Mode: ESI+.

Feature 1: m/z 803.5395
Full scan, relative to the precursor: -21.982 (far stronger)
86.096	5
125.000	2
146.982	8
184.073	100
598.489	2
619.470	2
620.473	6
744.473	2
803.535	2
Ion formula C44H78NNaO8P+; adduct and structure open. The selected precursor is its M+1 isotope peak. Elutes at 8.4 min. CE 30.

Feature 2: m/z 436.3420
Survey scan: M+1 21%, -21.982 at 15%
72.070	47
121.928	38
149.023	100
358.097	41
Best ion formula, uncertain: C26H46NO4+. Much of the strong signal is not assigned to this ion. Elutes at 8.4 min. CE 30.

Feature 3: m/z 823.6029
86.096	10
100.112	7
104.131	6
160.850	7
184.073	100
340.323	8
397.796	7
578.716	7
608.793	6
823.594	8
By mass alone: 100.112 C6H14N+, 86.096 C5H12N+. Elutes at 8.4 min. CE 30.

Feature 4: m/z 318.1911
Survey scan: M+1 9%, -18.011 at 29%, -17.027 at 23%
57.904	53
97.064	100	C6H9O+
99.044	99	C5H7O2+
106.877	49
111.978	56	C4O4+•
113.060	54	C6H9O2+
C15H28NO6+; most likely C15H24O6 as [M+NH4]+. No structure assigned. Elutes at 8.4 min. CE 30.

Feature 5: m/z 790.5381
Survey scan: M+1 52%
91.054	12	C7H7+
93.070	17	C7H9+
95.085	23	C7H11+
105.070	11	C8H9+
107.085	11	C8H11+
109.101	15	C8H13+
117.070	8	C9H9+
119.085	13	C9H11+
121.100	10	C9H13+
131.085	14	C10H11+
170.058	53	C4H13NO4P+
184.073	57	C5H15NO4P+
337.274	56	C21H37O3+
621.487	100	C41H65O4+
C45H77NO8P+; most likely C45H76NO8P as [M+H]+. No structure assigned. Elutes at 8.4 min. CE 30.
Possible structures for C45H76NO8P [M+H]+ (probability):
- CCC=CCC=CCC=CCC=CCC=CCCCC(=O)OC(COC(=O)CCCCCCCC=CCC=CCCCCC)COP(=O)(O)OCCN(C)C: 22%
- CCC=CCC=CCC=CCC=CCC=CCCCC(=O)OCC(COP(=O)(O)OCCN(C)C)OC(=O)CCCCCCCC=CCC=CCCCCC: 17%
- not listed: 61%

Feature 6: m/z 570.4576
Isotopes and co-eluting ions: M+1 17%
73.878	26
89.060	100	C4H9O2+
133.086	63	C6H13O3+
149.061	31
177.113	32	C8H17O4+
243.830	23
291.155	23
371.223	33
385.670	28
C29H64NO9+; most likely C29H60O9 as [M+NH4]+. No structure assigned. Class: Organooxygen compounds. This scan alone may not settle the call. Elutes at 8.4 min. CE 30.
Possible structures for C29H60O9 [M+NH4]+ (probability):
- CCCCCCCCCCCCCOCCOCCOCCOCCOCCOCCOCCOCCO: 29%
- CC(C)CCCCCCCCCCOCCOCCOCCOCCOCCOCCOCCOCCO: 4%
- CCCCCCCCCCCCOCC(C)OCCOCCOCCOCCOCCOCCOCCO: 3%
- not listed: 64%

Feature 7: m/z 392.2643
57.070	12	C4H9+
62.050	8
71.085	19	C5H11+
130.077	8
134.010	7
149.023	100	C8H5O3+
150.027	46
331.276	7
Best ion formula, uncertain: C19H38NO7+. This ion alone may not settle the call. The spectrum may be mixed. Elutes at 8.4 min. CE 30.

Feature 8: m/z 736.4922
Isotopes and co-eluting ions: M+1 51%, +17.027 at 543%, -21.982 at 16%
133.122	27	C7H17O2+
184.072	29	C5H15NO4P+
186.165	22
195.796	24
378.172	26
595.471	100	C39H63O4+
Best ion formula, uncertain: C41H71NO8P+. This scan alone may not settle the call. Elutes at 8.4 min. CE 30.

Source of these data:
Sample origin: Caenorhabditis elegans
Mass spectrometer: Thermo Orbitrap ID-X Tribrid
Medium: NGM plates with OP50, 51 mM NaCl
Time: day 1 adult
Material: whole worms (day 1 adults)
Genotype: wild type
Method: positive mode lipidomics, C18
Sample: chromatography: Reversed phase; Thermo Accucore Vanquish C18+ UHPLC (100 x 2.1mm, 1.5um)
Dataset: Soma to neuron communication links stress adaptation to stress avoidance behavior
